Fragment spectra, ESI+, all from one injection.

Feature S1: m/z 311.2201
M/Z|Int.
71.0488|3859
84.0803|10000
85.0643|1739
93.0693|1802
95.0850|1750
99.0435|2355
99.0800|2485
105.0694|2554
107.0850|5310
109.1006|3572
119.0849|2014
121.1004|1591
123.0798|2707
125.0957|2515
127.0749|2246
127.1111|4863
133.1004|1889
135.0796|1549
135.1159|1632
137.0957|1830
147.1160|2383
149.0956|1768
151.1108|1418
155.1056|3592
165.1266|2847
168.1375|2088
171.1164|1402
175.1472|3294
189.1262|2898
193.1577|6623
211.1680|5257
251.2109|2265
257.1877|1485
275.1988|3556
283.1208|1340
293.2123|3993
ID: Precursor loses 2 H2O to 275.1988, 3 H2O to 257.1877. Small ions: 165.1266 C11H17O+, 155.1056 C9H15O2+, 151.1108 C10H15O+, 149.0956 C10H13O+, 147.1160 C11H15+, 137.0957 C9H13O+, 135.1159 C10H15+, 135.0796 C9H11O+, 133.1004 C10H13+, 127.1111 C8H15O+, 127.0749 C7H11O2+, 125.0957 C8H13O+, 123.0798 C8H11O+, 121.1004 C9H13+, 119.0849 C9H11+, 109.1006 C8H13+, 107.0850 C8H11+, 105.0694 C8H9+, 99.0800 C6H11O+, 99.0435 C5H7O2+, 95.0850 C7H11+, 93.0693 C7H9+, 85.0643 C5H9O+, 84.0803 C5H10N+, 71.0488 C4H7O+. Possible markers: 84.0803 (lysine or pipecolate immonium). No formula scored well. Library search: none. Elutes at 369 s.

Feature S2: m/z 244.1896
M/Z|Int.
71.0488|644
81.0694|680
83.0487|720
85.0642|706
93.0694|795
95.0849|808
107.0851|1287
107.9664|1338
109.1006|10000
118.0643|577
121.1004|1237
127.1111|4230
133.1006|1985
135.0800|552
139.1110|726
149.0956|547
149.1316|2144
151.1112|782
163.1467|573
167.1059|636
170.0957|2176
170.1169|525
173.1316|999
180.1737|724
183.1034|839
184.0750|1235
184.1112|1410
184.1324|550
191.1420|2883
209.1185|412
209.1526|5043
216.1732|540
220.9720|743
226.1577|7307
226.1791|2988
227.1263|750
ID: Tentative composition C13H26NO3+. Elutes at 375 s.
Peak formulas, by exact mass: 226.1791 C13H24NO2+ (loss of H2O); 209.1526 C13H21O2+ (loss of H2O + NH3); 191.1420 C13H19O+ (loss of 2 H2O + NH3); 184.1324 C10H18NO2+ (loss of C3H8O); 180.1737 C12H22N+ (loss of CH2O2 + H2O); 173.1316 C13H17+ (loss of H9NO3); 170.1169 C9H16NO2+ (loss of C4H10O); 167.1059 C10H15O2+ (loss of C3H11NO); 163.1467 C12H19+ (loss of CH7NO3); 151.1112 C10H15O+ (loss of C3H11NO2); 149.1316 C11H17+ (loss of C2H9NO3); 149.0956 C10H13O+ (loss of C3H13NO2); 139.1110 C9H15O+ (loss of C4H11NO2); 133.1006 C10H13+ (loss of C3H13NO3); 127.1111 C8H15O+ (loss of C5H11NO2); 121.1004 C9H13+ (loss of C4H13NO3); 109.1006 C8H13+ (loss of C5H13NO3); 107.0851 C8H11+ (loss of C5H15NO3); 95.0849 C7H11+ (loss of C6H15NO3); 93.0694 C7H9+ (loss of C6H17NO3); 85.0642 C5H9O+ (loss of C8H17NO2); 83.0487 C5H7O+ (loss of C8H19NO2); 81.0694 C6H9+ (loss of C7H17NO3); 71.0488 C4H7O+ (loss of C9H19NO2)

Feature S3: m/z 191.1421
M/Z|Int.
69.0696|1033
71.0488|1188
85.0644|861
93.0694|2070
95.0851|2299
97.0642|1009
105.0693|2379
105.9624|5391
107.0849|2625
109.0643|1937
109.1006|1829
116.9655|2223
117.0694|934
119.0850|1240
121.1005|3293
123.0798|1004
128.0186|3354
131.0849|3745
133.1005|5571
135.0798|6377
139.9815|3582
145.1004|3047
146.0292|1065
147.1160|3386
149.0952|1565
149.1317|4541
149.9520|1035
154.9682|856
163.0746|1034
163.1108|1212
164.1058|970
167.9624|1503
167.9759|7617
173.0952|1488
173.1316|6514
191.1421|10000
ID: Ion formula C13H19O+; adduct and structure open. Elutes at 375 s.
Peak formulas, by exact mass: 191.1421 precursor; 173.1316 C13H17+ (loss of H2O); 163.1108 C11H15O+ (loss of C2H4); 149.1317 C11H17+ (loss of C2H2O); 149.0952 C10H13O+ (loss of C3H6); 147.1160 C11H15+ (loss of C2H4O); 145.1004 C11H13+ (loss of C2H6O); 135.0798 C9H11O+ (loss of C4H8); 133.1005 C10H13+ (loss of C3H6O); 131.0849 C10H11+ (loss of C3H8O); 123.0798 C8H11O+ (loss of C5H8); 121.1005 C9H13+ (loss of C4H6O); 119.0850 C9H11+ (loss of C4H8O); 117.0694 C9H9+ (loss of C4H10O); 109.1006 C8H13+ (loss of C5H6O); 109.0643 C7H9O+ (loss of C6H10); 107.0849 C8H11+ (loss of C5H8O); 105.0693 C8H9+ (loss of C5H10O); 97.0642 C6H9O+ (loss of C7H10); 95.0851 C7H11+ (loss of C6H8O); 93.0694 C7H9+ (loss of C6H10O); 85.0644 C5H9O+ (loss of C8H10); 71.0488 C4H7O+ (loss of C9H12); 69.0696 C5H9+ (loss of C8H10O)

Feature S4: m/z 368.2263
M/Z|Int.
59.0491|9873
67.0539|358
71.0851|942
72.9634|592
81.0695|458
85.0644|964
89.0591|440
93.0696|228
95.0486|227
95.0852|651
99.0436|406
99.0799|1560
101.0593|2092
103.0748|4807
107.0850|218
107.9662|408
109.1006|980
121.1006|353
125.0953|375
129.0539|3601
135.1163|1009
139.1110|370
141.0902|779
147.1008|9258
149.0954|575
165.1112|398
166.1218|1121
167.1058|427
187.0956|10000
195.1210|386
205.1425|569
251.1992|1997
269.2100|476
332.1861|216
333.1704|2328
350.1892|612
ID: Tentative composition C16H34NO8+. Another ion of the same compound would help confirm this. Elutes at 376 s.
Peak formulas, by exact mass: 205.1425 C10H21O4+ (loss of C6H13NO4); 187.0956 C9H15O4+ (loss of C7H19NO4); 167.1058 C10H15O2+; 166.1218 C10H16NO+; 149.0954 C10H13O+; 147.1008 C7H15O3+; 141.0902 C8H13O2+; 135.1163 C10H15+; 129.0539 C6H9O3+; 109.1006 C8H13+; 103.0748 C5H11O2+; 101.0593 C5H9O2+; 99.0799 C6H11O+; 99.0436 C5H7O2+; 95.0852 C7H11+; 89.0591 C4H9O2+; 85.0644 C5H9O+; 81.0695 C6H9+; 71.0851 C5H11+; 59.0491 C3H7O+

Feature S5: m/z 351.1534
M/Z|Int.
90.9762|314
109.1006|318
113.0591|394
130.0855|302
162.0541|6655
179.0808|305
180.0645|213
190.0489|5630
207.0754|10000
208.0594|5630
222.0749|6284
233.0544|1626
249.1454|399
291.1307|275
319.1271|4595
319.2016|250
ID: Tentative composition C17H23N2O6+. Elutes at 378 s.
Peak formulas, by exact mass: 319.1271 C16H19N2O5+ (loss of CH4O); 233.0544 C11H9N2O4+ (loss of C6H14O2); 222.0749 C11H12NO4+ (loss of C6H11NO2); 208.0594 C10H10NO4+ (loss of C7H13NO2); 207.0754 C10H11N2O3+ (loss of C7H12O3); 190.0489 C10H8NO3+ (loss of C7H15NO3); 162.0541 C9H8NO2+ (loss of C8H15NO4)

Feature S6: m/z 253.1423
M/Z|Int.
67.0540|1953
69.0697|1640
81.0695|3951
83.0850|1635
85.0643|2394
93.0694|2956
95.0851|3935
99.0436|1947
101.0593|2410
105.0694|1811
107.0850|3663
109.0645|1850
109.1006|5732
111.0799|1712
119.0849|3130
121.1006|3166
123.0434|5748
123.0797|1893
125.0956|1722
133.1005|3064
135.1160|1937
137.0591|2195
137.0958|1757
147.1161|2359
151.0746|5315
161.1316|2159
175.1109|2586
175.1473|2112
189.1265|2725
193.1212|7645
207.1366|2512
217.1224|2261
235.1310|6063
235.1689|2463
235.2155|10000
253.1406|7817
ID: Ion C14H21O4+, likely [M+H]+ of C14H20O4; structure open. Elutes at 379 s.
Peak formulas, by exact mass: 253.1406 precursor; 235.1310 C14H19O3+ (loss of H2O); 207.1366 C13H19O2+ (loss of CH2O2); 193.1212 C12H17O2+ (loss of C2H4O2); 189.1265 C13H17O+ (loss of CH2O2 + H2O); 175.1473 C13H19+ (loss of CH2O4); 175.1109 C12H15O+ (loss of C2H6O3); 161.1316 C12H17+ (loss of C2H4O4); 151.0746 C9H11O2+ (loss of C5H10O2); 147.1161 C11H15+ (loss of C3H6O4); 137.0958 C9H13O+ (loss of C5H8O3); 137.0591 C8H9O2+ (loss of C6H12O2); 135.1160 C10H15+ (loss of C4H6O4); 133.1005 C10H13+ (loss of C4H8O4); 125.0956 C8H13O+ (loss of C6H8O3); 123.0797 C8H11O+ (loss of C6H10O3); 123.0434 C7H7O2+ (loss of C7H14O2); 121.1006 C9H13+ (loss of C5H8O4); 119.0849 C9H11+ (loss of C5H10O4); 111.0799 C7H11O+ (loss of C7H10O3); 109.1006 C8H13+ (loss of C6H8O4); 109.0645 C7H9O+ (loss of C7H12O3); 107.0850 C8H11+ (loss of C6H10O4); 105.0694 C8H9+ (loss of C6H12O4); 101.0593 C5H9O2+ (loss of C9H12O2); 99.0436 C5H7O2+ (loss of C9H14O2); 95.0851 C7H11+ (loss of C7H10O4); 93.0694 C7H9+ (loss of C7H12O4); 85.0643 C5H9O+ (loss of C9H12O3); 83.0850 C6H11+ (loss of C8H10O4); 81.0695 C6H9+ (loss of C8H12O4); 69.0697 C5H9+ (loss of C9H12O4); 67.0540 C5H7+ (loss of C9H14O4)

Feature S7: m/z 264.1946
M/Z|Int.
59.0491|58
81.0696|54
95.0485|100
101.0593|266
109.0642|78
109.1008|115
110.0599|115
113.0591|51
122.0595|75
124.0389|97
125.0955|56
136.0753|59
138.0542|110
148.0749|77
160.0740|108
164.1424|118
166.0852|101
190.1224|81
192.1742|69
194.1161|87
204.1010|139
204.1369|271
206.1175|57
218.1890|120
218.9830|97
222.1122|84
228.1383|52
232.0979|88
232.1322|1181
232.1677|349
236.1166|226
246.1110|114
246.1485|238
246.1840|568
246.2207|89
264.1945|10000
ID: Ion C16H26NO2+, likely [M+H]+ of C16H25NO2; structure open. Elutes at 382 s.

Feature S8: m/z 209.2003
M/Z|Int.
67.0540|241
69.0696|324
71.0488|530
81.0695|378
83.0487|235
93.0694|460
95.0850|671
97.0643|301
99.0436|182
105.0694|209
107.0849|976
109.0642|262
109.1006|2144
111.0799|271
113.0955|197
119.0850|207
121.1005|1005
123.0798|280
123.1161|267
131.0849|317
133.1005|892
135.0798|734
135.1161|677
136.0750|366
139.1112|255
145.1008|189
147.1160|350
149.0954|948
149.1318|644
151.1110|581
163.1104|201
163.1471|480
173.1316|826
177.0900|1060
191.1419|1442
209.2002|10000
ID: Small ions: 163.1471 C12H19+, 149.1318 C11H17+, 135.1161 C10H15+, 123.1161 C9H15+, 121.1005 C9H13+, 109.1006 C8H13+, 107.0849 C8H11+, 95.0850 C7H11+, 93.0694 C7H9+, 81.0695 C6H9+, 69.0696 C5H9+, 67.0540 C5H7+. No formula scored well. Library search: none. Elutes at 386 s.

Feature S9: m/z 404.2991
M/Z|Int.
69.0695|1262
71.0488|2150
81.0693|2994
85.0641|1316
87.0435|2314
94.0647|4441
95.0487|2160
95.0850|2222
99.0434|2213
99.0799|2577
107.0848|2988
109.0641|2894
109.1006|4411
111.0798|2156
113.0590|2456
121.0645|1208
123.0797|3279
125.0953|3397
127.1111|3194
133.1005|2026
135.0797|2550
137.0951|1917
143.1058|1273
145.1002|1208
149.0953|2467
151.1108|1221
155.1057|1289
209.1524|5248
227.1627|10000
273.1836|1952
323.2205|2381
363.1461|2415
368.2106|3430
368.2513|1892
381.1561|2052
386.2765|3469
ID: Candidate ion formulas, none certain: C21H42NO6+ (score 0.52, explains 86%). If C21H42NO6+: assigned ions: 323.2205 C19H31O4+, 273.1836 C18H25O2+, 227.1627 C13H23O3+, 209.1524 C13H21O2+, 155.1057 C9H15O2+, 151.1108 C10H15O+, 149.0953 C10H13O+, 145.1002 C11H13+, 143.1058 C8H15O2+, 137.0951 C9H13O+, 135.0797 C9H11O+, 133.1005 C10H13+, 127.1111 C8H15O+, 125.0953 C8H13O+, 123.0797 C8H11O+, 121.0645 C8H9O+, 113.0590 C6H9O2+, 111.0798 C7H11O+, 109.1006 C8H13+, 109.0641 C7H9O+, 107.0848 C8H11+, 99.0799 C6H11O+, 99.0434 C5H7O2+, 95.0850 C7H11+, 95.0487 C6H7O+, 87.0435 C4H7O2+, 85.0641 C5H9O+, 81.0693 C6H9+, 71.0488 C4H7O+, 69.0695 C5H9+. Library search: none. Elutes at 387 s.

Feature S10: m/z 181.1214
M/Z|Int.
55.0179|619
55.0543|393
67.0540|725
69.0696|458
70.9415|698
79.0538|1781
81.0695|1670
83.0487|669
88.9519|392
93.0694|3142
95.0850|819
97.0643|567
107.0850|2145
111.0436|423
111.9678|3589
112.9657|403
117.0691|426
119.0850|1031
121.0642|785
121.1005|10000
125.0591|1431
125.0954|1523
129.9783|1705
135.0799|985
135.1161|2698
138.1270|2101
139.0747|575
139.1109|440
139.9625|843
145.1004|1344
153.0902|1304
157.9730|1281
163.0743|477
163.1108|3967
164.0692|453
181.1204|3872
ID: Ion C11H17O2+, likely [M+H]+ of C11H16O2; structure open. Elutes at 397 s.
Peak formulas, by exact mass: 181.1204 precursor; 163.1108 C11H15O+ (loss of H2O); 153.0902 C9H13O2+ (loss of C2H4); 145.1004 C11H13+ (loss of 2 H2O); 139.1109 C9H15O+ (loss of C2H2O); 139.0747 C8H11O2+ (loss of C3H6); 135.1161 C10H15+ (loss of CH2O2); 135.0799 C9H11O+ (loss of C2H6O); 125.0954 C8H13O+ (loss of C3H4O); 125.0591 C7H9O2+ (loss of C4H8); 121.1005 C9H13+ (loss of C2H4O2); 121.0642 C8H9O+ (loss of C3H8O); 119.0850 C9H11+ (loss of C2H6O2); 117.0691 C9H9+ (loss of C2H8O2); 111.0436 C6H7O2+ (loss of C5H10); 107.0850 C8H11+ (loss of C3H6O2); 97.0643 C6H9O+ (loss of C5H8O); 95.0850 C7H11+ (loss of C4H6O2); 93.0694 C7H9+ (loss of C4H8O2); 83.0487 C5H7O+ (loss of C6H10O); 81.0695 C6H9+ (loss of C5H8O2); 79.0538 C6H7+ (loss of C5H10O2); 69.0696 C5H9+ (loss of C6H8O2); 67.0540 C5H7+ (loss of C6H10O2); 55.0179 C3H3O+ (loss of C8H14O)

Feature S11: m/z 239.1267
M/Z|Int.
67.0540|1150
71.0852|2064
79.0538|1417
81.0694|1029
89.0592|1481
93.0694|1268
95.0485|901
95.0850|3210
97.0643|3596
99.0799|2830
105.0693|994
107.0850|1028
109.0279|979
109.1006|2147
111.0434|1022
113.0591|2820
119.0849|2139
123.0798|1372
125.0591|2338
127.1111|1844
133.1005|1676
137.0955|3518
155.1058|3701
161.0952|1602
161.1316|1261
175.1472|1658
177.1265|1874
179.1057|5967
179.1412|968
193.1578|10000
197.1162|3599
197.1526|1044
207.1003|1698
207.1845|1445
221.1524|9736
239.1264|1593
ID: Tentative composition C13H19O4+. Elutes at 403 s.
Peak formulas, by exact mass: 239.1264 precursor; 207.1003 C12H15O3+ (loss of CH4O); 197.1162 C11H17O3+ (loss of C2H2O); 179.1057 C11H15O2+ (loss of C2H4O2); 177.1265 C12H17O+ (loss of CH2O3); 161.1316 C12H17+ (loss of CH2O4); 161.0952 C11H13O+ (loss of C2H6O3); 155.1058 C9H15O2+ (loss of C4H4O2); 137.0955 C9H13O+ (loss of C4H6O3); 133.1005 C10H13+ (loss of C3H6O4); 127.1111 C8H15O+ (loss of C5H4O3); 125.0591 C7H9O2+ (loss of C6H10O2); 123.0798 C8H11O+ (loss of C5H8O3); 119.0849 C9H11+ (loss of C4H8O4); 113.0591 C6H9O2+ (loss of C7H10O2); 111.0434 C6H7O2+ (loss of C7H12O2); 109.1006 C8H13+ (loss of C5H6O4); 109.0279 C6H5O2+ (loss of C7H14O2); 107.0850 C8H11+ (loss of C5H8O4); 105.0693 C8H9+ (loss of C5H10O4); 99.0799 C6H11O+ (loss of C7H8O3); 97.0643 C6H9O+ (loss of C7H10O3); 95.0850 C7H11+ (loss of C6H8O4); 95.0485 C6H7O+ (loss of C7H12O3); 93.0694 C7H9+ (loss of C6H10O4); 89.0592 C4H9O2+ (loss of C9H10O2); 81.0694 C6H9+ (loss of C7H10O4); 79.0538 C6H7+ (loss of C7H12O4); 71.0852 C5H11+ (loss of C8H8O4); 67.0540 C5H7+ (loss of C8H12O4)

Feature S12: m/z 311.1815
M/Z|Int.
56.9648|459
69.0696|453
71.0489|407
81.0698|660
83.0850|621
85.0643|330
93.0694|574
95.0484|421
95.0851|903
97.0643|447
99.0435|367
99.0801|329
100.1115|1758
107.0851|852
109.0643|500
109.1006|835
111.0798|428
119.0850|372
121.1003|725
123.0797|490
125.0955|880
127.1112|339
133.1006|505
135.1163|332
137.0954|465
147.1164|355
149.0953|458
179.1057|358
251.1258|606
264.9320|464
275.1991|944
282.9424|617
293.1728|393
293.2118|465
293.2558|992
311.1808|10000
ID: Ion C15H28NaO5+, likely [M+Na]+ of C15H28O5; structure open. Another ion of the same compound would help confirm this. Elutes at 408 s.
Peak formulas, by exact mass: 311.1808 precursor; 149.0953 C10H13O+ (loss of C5H15NaO4); 147.1164 C11H15+ (loss of C4H13NaO5); 137.0954 C9H13O+ (loss of C6H15NaO4); 135.1163 C10H15+ (loss of C5H13NaO5); 133.1006 C10H13+ (loss of C5H15NaO5); 127.1112 C8H15O+ (loss of C7H13NaO4); 125.0955 C8H13O+ (loss of C7H15NaO4); 123.0797 C8H11O+ (loss of C7H17NaO4); 121.1003 C9H13+ (loss of C6H15NaO5); 119.0850 C9H11+ (loss of C6H17NaO5); 111.0798 C7H11O+; 109.1006 C8H13+; 109.0643 C7H9O+; 107.0851 C8H11+; 99.0801 C6H11O+; 99.0435 C5H7O2+; 97.0643 C6H9O+; 95.0851 C7H11+; 95.0484 C6H7O+; 93.0694 C7H9+; 85.0643 C5H9O+; 83.0850 C6H11+; 81.0698 C6H9+; 71.0489 C4H7O+; 69.0696 C5H9+

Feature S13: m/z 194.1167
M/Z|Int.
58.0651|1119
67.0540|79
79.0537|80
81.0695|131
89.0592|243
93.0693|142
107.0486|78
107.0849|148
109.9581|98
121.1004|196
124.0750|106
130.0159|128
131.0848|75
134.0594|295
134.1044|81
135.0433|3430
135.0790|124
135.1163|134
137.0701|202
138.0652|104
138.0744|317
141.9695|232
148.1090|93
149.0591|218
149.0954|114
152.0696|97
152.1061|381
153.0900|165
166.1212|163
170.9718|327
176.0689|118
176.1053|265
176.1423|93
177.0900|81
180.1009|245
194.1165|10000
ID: Ion C11H16NO2+, likely [M+H]+ of C11H15NO2; structure open. Elutes at 410 s.
Peak formulas, by exact mass: 194.1165 precursor; 180.1009 C10H14NO2+ (loss of CH2); 176.1053 C11H14NO+ (loss of H2O); 166.1212 C10H16NO+ (loss of CO); 153.0900 C9H13O2+ (loss of C2H3N); 152.1061 C9H14NO+ (loss of C2H2O); 149.0591 C9H9O2+ (loss of C2H7N); 135.0433 C8H7O2+ (loss of C3H9N); 134.0594 C8H8NO+ (loss of C3H8O); 121.1004 C9H13+ (loss of C2H3NO2); 107.0849 C8H11+ (loss of C3H5NO2); 93.0693 C7H9+ (loss of C4H7NO2); 58.0651 C3H8N+ (loss of C8H8O2)

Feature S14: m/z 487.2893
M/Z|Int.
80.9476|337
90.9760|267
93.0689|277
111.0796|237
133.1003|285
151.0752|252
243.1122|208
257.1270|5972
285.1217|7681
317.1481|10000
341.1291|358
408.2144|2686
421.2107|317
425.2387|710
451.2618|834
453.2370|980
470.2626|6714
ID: Tentative composition C26H39N4O5+. Elutes at 418 s.
Peak formulas, by exact mass: 470.2626 C26H36N3O5+ (loss of NH3); 408.2144 C25H30NO4+ (loss of CH9N3O); 317.1481 C17H21N2O4+ (loss of C9H18N2O); 285.1217 C16H17N2O3+; 257.1270 C15H17N2O2+

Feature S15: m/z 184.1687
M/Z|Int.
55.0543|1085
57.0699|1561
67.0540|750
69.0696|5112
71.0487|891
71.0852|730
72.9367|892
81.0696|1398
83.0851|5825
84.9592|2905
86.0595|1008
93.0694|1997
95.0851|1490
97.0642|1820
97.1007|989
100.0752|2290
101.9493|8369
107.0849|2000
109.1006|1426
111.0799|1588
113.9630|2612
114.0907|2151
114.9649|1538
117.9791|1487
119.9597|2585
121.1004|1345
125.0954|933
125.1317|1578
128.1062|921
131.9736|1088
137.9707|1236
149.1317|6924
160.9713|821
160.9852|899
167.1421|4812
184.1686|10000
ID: Ion formula C11H22NO+; adduct and structure open. Elutes at 420 s.
Structure candidates for C11H23NO2 [M+H-H2O]+, most likely first: 3-hydroxyundecanamide, CCCCCCCCC(O)CC(N)=O 0.23; not listed 0.77
Peak formulas, by exact mass: 184.1686 precursor; 167.1421 C11H19O+ (loss of NH3); 149.1317 C11H17+ (loss of H2O + NH3); 128.1062 C7H14NO+ (loss of C4H8); 125.1317 C9H17+ (loss of C2H5NO); 125.0954 C8H13O+ (loss of C3H9N); 121.1004 C9H13+ (loss of C2H9NO); 114.0907 C6H12NO+ (loss of C5H10); 111.0799 C7H11O+ (loss of C4H11N); 109.1006 C8H13+ (loss of C3H9NO); 107.0849 C8H11+ (loss of C3H11NO); 100.0752 C5H10NO+ (loss of C6H12); 97.1007 C7H13+ (loss of C4H9NO); 97.0642 C6H9O+ (loss of C5H13N); 95.0851 C7H11+ (loss of C4H11NO); 93.0694 C7H9+ (loss of C4H13NO); 86.0595 C4H8NO+ (loss of C7H14); 83.0851 C6H11+ (loss of C5H11NO); 81.0696 C6H9+ (loss of C5H13NO); 71.0852 C5H11+ (loss of C6H11NO); 71.0487 C4H7O+ (loss of C7H15N); 69.0696 C5H9+ (loss of C6H13NO); 67.0540 C5H7+ (loss of C6H15NO); 57.0699 C4H9+ (loss of C7H13NO); 55.0543 C4H7+ (loss of C7H15NO)

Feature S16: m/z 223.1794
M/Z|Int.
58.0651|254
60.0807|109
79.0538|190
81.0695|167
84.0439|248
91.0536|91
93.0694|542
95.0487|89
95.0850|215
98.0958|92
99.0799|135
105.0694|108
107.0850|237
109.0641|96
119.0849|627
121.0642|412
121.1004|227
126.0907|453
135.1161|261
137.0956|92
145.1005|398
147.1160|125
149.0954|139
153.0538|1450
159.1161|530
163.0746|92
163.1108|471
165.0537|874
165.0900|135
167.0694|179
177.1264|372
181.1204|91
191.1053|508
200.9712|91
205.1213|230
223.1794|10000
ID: Small ions: 163.1108 C11H15O+, 149.0954 C10H13O+, 147.1160 C11H15+, 137.0956 C9H13O+, 135.1161 C10H15+, 126.0907 C7H12NO+, 121.1004 C9H13+, 121.0642 C8H9O+, 119.0849 C9H11+, 109.0641 C7H9O+, 107.0850 C8H11+, 105.0694 C8H9+, 99.0799 C6H11O+, 98.0958 C6H12N+, 95.0850 C7H11+, 95.0487 C6H7O+, 93.0694 C7H9+, 91.0536 C7H7+, 84.0439 C4H6NO+, 81.0695 C6H9+, 79.0538 C6H7+, 60.0807 C3H10N+, 58.0651 C3H8N+. Possible markers: 84.0439 (glutamate or glutamine fragment). No formula scored well. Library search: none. Elutes at 425 s.

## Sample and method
Listed for the study as a whole: environmental samples, Synechococcus
Acquired on: Q Exactive Plus
Preparation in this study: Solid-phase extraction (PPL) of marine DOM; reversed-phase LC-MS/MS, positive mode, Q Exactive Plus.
Material: algal extract
Method: positive mode MS2, Q Exactive Plus
Dataset: DOM Inter-Laboratory-LCMS-2021-Lab030
Keywords: DOM, Interlab study
